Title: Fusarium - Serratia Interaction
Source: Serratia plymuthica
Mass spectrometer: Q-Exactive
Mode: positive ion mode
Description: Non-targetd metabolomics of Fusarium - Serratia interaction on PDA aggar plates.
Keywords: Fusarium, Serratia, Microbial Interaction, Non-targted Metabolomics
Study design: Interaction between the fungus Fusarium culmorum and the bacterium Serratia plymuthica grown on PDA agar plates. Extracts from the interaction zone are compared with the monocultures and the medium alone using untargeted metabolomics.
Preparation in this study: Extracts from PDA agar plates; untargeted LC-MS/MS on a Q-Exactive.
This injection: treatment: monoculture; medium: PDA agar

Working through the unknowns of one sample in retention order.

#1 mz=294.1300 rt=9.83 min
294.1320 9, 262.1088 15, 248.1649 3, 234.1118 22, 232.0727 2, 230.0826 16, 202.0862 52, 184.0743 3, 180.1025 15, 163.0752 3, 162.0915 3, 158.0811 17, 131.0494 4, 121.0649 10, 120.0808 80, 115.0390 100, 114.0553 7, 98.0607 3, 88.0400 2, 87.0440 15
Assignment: Low-mass fragments fit 121.0649 C8H9O+, 120.0808 C8H10N+, 115.0390 C5H7O3+, 114.0553 C5H8NO2+, 87.0440 C4H7O2+. Commonly read as 120.0808 (phenylalanine immonium), though other structures fit.

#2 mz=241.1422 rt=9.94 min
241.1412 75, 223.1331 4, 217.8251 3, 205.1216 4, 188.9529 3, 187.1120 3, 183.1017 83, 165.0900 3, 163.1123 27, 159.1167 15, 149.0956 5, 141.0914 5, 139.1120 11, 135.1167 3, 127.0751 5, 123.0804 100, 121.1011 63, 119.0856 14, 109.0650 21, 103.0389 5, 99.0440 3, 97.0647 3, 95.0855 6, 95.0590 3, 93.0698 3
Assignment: Tentative formulas, best first: C13H21O4+ (score 0.80, explains 95%). If right, neutral C13H20O4, [M+H]+. If C13H21O4+: peaks explained: 205.1216 C13H17O2+, 183.1017 C10H15O3+, 163.1123 C11H15O+, 159.1167 C12H15+, 149.0956 C10H13O+, 141.0914 C8H13O2+, 139.1120 C9H15O+, 127.0751 C7H11O2+, 123.0804 C8H11O+, 121.1011 C9H13+, 119.0856 C9H11+, 109.0650 C7H9O+, 103.0389 C4H7O3+, 95.0855 C7H11+.

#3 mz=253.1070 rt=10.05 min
253.1090 13 = C13H17O5+ precursor, 241.0263 7, 223.1236 9, 221.0809 14 = C12H13O4+ (CH4O lost), 213.2283 7, 211.9489 7, 211.0964 9 = C11H15O4+ (C2H2O lost), 208.0637 7, 207.1011 41 = C12H15O3+ (CH2O2 lost), 203.0701 79 = C12H11O3+ (CH6O2 lost), 193.0858 36 = C11H13O3+ (C2H4O2 lost), 179.0705 100 = C10H11O3+ (C3H6O2 lost), 175.0753 43 = C11H11O2+ (C2H6O3 lost), 173.8003 6, 161.0595 70 = C10H9O2+ (C3H8O3 lost), 156.0347 6, 147.0801 15 = C10H11O+ (C3H6O4 lost), 133.0648 11 = C9H9O+ (C4H8O4 lost), 128.9338 8, 117.0545 11 = C5H9O3+ (C8H8O2 lost), 95.0859 9 = C7H11+ (C6H6O5 lost)
Assignment: C13H17O5+; most likely C13H16O5 as [M+H]+. No structure assigned.
Structure candidates for C13H16O5 [M+H]+, most likely first: 5-methoxy-3-(4-methoxyphenyl)-5-oxopentanoic acid, COC(=O)CC(CC(=O)O)c1ccc(OC)cc1 (in silico), p=0.04; Stoloniferol A, COC1(C)Cc2c(C)c(O)c(C)c(O)c2C(=O)O1, p=0.04; dimethyl 2-benzyl-2-hydroxybutanedioate, COC(=O)CC(O)(Cc1ccccc1)C(=O)OC, p=0.03; something else, p=0.89

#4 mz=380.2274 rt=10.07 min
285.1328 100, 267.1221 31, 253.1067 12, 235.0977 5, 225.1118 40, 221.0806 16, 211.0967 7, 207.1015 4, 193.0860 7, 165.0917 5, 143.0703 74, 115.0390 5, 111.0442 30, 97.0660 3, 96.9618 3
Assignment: Tentative formulas, best first: C17H34NO8+ (score 0.52, explains 63%). If right, neutral C17H30O8, [M+NH4]+. If C17H34NO8+: fragment formulas: 285.1328 C14H21O6+, 267.1221 C14H19O5+, 207.1015 C12H15O3+, 193.0860 C11H13O3+, 165.0917 C10H13O2+, 143.0703 C7H11O3+, 115.0390 C5H7O3+, 111.0442 C6H7O2+.

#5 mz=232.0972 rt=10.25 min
232.0971 100 = C13H14NO3+ precursor, 214.0866 20 = C13H12NO2+ (H2O lost), 204.8137 1, 182.0603 1, 172.0761 16 = C11H10NO+ from *C(O)Cc1ccnc2ccccc12, 154.0654 6 = C11H8N+ (C2H6O3 lost), 146.0603 24 = C9H8NO+ (C4H6O2 lost), 144.0810 23 = C10H10N+ from *Cc1ccnc2ccccc12, 143.0731 67 = C10H9N+•, 130.0653 2, 97.8937 1
Assignment: [M+H]+ of C13H13NO3, probably methyl 2-hydroxy-3-quinolin-4-ylpropanoate, COC(=O)C(O)Cc1ccnc2ccccc12. Likely class: Quinolines and derivatives.
Structure candidates for C13H13NO3 [M+H]+, most likely first: methyl 2-hydroxy-3-quinolin-4-ylpropanoate, COC(=O)C(O)Cc1ccnc2ccccc12, p=0.72; something else, p=0.28

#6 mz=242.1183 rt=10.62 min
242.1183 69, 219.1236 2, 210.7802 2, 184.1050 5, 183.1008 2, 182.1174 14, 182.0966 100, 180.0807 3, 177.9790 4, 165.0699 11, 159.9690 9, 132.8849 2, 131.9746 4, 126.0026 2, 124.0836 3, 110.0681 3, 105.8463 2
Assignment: Losses from the precursor: C2H4O2 to 182.0966. Tentative formulas, best first: C15H16NO2+ (score 0.70, explains 47%). If right, neutral C15H15NO2, [M+H]+. If C15H16NO2+: peaks explained: 182.0966 C13H12N+, 165.0699 C13H9+.

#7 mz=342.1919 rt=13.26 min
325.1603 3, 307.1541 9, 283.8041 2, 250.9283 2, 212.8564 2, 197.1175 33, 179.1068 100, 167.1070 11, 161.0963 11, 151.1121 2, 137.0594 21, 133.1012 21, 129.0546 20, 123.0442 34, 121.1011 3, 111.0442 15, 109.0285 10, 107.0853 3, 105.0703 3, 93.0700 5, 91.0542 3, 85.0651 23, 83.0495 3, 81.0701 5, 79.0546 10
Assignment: Tentative formulas, best first: C17H28NO6+ (score 0.83, explains 98%). If C17H28NO6+: assigned ions: 307.1541 C17H23O5+, 197.1175 C11H17O3+, 179.1068 C11H15O2+, 167.1070 C10H15O2+, 161.0963 C11H13O+, 137.0594 C8H9O2+, 133.1012 C10H13+, 129.0546 C6H9O3+, 123.0442 C7H7O2+, 111.0442 C6H7O2+, 109.0285 C6H5O2+, 93.0700 C7H9+, 85.0651 C5H9O+, 81.0701 C6H9+, 79.0546 C6H7+.

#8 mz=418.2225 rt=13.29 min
388.1836 7, 268.1270 3, 267.1235 2, 224.9639 2, 147.0652 8 = C6H11O4+, 129.0548 7 = C6H9O3+, 122.0679 18, 121.0649 40 = C8H9O+, 119.0490 3, 111.0439 2, 106.0733 54, 105.0700 100 = C8H9+, 93.0700 7 = C7H9+, 90.9767 2, 83.0493 2, 81.0339 2
Assignment: C23H32NO6+; most likely C23H28O6 as [M+NH4]+. No structure assigned.
Structure candidates for C23H28O6 [M+NH4]+, most likely first: Cc1ccc(C2OC(C(O)CO)C3OC(c4ccc(C)cc4)OC(C)C3O2)cc1 (in silico), p=0.08; Cc1ccc(C2COC3COC(c4ccc(C)cc4)OC3C(C(O)CO)O2)cc1, p=0.04; Cc1ccc(C2OC3COC(c4ccc(C)c(C)c4)OC3C(C(O)CO)O2)cc1, p=0.04; something else, p=0.84

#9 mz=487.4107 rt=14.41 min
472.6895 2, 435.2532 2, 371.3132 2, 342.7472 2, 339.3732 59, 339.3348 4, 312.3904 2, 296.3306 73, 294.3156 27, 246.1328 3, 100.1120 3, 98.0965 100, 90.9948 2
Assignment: Tentative formulas, best first: C27H55N2O5+ (score 0.88, explains 77%). If C27H55N2O5+: peaks explained: 339.3732 C22H47N2+, 296.3306 C20H42N+, 294.3156 C20H40N+, 98.0965 C6H12N+.

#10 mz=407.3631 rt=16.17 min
407.3637 35 = C25H47N2O2+ precursor, 396.4719 1, 296.3309 100 = C20H42N+ (C5H5NO2 lost), 166.0864 13 = C9H12NO2+
Assignment: Ion formula probably C25H47N2O2+.
Structure candidates for C25H46N2O2 [M+H]+, most likely first: CCCCCCCCCCCCC1C(n2c(O)ccc2O)CC(C)(C)NC1(C)C, p=0.10; something else, p=0.90

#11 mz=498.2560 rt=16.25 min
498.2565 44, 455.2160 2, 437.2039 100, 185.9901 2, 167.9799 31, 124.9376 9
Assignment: Tentative formulas, best first: C22H46NO5P2S+ (score 0.08, explains 100%).

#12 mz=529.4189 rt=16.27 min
529.4202 67 = C29H57N2O6+ precursor, 511.4114 100 = C29H55N2O5+ (H2O lost), 493.3996 17 = C29H53N2O4+ (2 H2O lost), 483.4179 7 = C28H55N2O4+ (CH2O2 lost), 439.3559 17, 413.3745 23 = C24H49N2O3+ (C5H8O3 lost), 372.2693 5, 370.2228 4, 339.3365 17 = C21H43N2O+ (C8H14O5 lost), 296.3309 80 = C20H42N+, 294.3148 38 = C20H40N+, 226.1439 5 = C12H20NO3+, 224.1279 9 = C12H18NO3+, 172.0970 6 = C8H14NO3+, 170.0817 5 = C8H12NO3+, 160.9412 4, 152.0714 5 = C8H10NO2+, 115.1153 4, 98.0966 9 = C6H12N+
Assignment: C29H57N2O6+; most likely C29H56N2O6 as [M+H]+. No structure assigned.

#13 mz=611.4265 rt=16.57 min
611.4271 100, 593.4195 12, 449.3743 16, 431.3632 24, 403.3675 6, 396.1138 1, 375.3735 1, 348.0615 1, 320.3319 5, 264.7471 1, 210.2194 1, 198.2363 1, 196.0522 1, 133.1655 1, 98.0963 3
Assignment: Losses from the precursor: C6H10O5 to 449.3743, C6H12O6 to 431.3632. Tentative formulas, best first: C33H59N2O8+ (score 0.73, explains 76%). If right, neutral C33H58N2O8, [M+H]+. If C33H59N2O8+: fragments: 593.4195 C33H57N2O7+, 449.3743 C27H49N2O3+, 431.3632 C27H47N2O2+, 403.3675 C26H47N2O+, 375.3735 C25H47N2+, 320.3319 C22H42N+, 98.0963 C6H12N+.

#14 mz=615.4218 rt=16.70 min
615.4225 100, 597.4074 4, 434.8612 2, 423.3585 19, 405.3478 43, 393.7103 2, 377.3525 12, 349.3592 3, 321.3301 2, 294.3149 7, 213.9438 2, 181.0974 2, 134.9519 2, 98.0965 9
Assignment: Tentative formulas, best first: C32H59N2O9+ (score 0.51, explains 74%). If right, neutral C32H58N2O9, [M+H]+. If C32H59N2O9+: fragment formulas: 423.3585 C25H47N2O3+, 405.3478 C25H45N2O2+, 377.3525 C24H45N2O+, 349.3592 C23H45N2+, 294.3149 C20H40N+, 181.0974 C9H13N2O2+, 98.0965 C6H12N+.

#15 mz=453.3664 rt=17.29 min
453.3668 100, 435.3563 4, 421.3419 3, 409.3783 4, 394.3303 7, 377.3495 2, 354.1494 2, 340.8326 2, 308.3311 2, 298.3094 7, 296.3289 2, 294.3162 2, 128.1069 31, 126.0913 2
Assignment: Losses from the precursor: H2O to 435.3563. Tentative formulas, best first: C26H49N2O4+ (score 0.68, explains 79%). If right, neutral C26H48N2O4, [M+H]+. If C26H49N2O4+: main product ions: 435.3563 C26H47N2O3+, 421.3419 C25H45N2O3+, 409.3783 C25H49N2O2+, 394.3303 C24H44NO3+, 308.3311 C21H42N+, 298.3094 C19H40NO+, 294.3162 C20H40N+, 128.1069 C7H14NO+, 126.0913 C7H12NO+.
